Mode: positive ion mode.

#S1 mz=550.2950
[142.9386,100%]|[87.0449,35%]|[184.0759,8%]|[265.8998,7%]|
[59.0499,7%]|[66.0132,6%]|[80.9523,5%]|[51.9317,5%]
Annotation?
Fragments with one fitting formula: 87.0449 C4H7O2+, 59.0499 C3H7O+. It comes off at 7.8 min.

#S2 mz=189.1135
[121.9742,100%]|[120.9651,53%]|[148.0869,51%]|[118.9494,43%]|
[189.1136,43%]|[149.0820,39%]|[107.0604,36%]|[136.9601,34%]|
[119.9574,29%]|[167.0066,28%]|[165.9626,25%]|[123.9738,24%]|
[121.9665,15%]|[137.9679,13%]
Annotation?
Ion formula probably C10H13N4+. This scan alone may not settle the call. Much of the strong signal is not assigned to this ion. It comes off at 7.8 min.

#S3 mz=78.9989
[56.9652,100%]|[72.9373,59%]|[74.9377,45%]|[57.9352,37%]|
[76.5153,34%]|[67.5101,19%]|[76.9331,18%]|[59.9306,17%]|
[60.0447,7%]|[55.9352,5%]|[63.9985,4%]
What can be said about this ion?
Likely inorganic or metal-containing ion. (p = 0.80). It comes off at 7.8 min.

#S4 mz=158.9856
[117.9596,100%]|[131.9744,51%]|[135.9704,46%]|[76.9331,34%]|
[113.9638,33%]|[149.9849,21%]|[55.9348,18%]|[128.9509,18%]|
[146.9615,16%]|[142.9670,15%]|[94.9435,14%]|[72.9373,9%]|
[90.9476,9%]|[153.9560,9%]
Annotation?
Likely inorganic or metal-containing ion. (p = 0.80). It comes off at 7.8 min.

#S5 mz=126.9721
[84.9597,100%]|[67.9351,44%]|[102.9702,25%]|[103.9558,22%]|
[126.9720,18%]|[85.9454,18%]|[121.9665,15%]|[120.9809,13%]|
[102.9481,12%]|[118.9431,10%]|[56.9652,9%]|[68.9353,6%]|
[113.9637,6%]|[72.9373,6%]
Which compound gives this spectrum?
Likely inorganic or metal-containing ion. (p = 0.80). It comes off at 8.0 min.

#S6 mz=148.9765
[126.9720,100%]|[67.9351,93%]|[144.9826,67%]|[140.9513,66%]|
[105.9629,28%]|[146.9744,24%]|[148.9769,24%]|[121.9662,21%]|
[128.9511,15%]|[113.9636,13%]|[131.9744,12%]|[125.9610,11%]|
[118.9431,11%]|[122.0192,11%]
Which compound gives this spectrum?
Likely inorganic or metal-containing ion. (p = 0.80). It comes off at 8.0 min.

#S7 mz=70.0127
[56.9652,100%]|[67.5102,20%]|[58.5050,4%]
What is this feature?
Likely inorganic or metal-containing ion. This scan alone may not settle the call. (p = 0.75). It comes off at 8.1 min.

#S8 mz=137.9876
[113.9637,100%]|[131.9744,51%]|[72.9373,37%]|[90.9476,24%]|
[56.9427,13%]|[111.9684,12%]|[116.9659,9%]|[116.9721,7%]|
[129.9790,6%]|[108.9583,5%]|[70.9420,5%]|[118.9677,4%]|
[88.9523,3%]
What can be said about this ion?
Likely inorganic or metal-containing ion. (p = 0.80). It comes off at 8.2 min.

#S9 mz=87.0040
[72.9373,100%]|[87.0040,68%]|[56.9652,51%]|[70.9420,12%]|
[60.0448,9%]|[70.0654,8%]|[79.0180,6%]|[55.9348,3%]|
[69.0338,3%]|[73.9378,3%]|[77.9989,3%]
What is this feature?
Likely inorganic or metal-containing ion. (p = 0.80). It comes off at 8.3 min.

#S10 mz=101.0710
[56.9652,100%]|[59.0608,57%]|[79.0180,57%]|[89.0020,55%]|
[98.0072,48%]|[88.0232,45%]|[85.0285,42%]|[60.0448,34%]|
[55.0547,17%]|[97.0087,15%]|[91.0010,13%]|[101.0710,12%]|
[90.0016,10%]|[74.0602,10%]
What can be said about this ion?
Ion formula C4H9N2O+; adduct and structure open. Much of the strong signal is not assigned to this ion. It comes off at 8.7 min.

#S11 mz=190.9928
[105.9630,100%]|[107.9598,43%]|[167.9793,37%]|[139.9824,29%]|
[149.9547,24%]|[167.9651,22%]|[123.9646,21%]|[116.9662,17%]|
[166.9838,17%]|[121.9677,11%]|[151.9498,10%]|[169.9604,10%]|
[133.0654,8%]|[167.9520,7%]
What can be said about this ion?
Likely inorganic or metal-containing ion. (p = 0.80). It comes off at 8.8 min.

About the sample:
Source: Mus musculus
MS platform: Q-Exactive
Preparation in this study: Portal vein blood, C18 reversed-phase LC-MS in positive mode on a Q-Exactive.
Treatment: intermittent hypoxia (IHH)
Genotype: LDLR knockout
Method: C18 reversed-phase, positive mode, Q-Exactive
Latitude and longitude as deposited: 32.84 N, 117.26 W
Material: portal vein blood
Time: 6 weeks
Medium: high-fat diet
Title: Mouse Blood Metabolites
Repository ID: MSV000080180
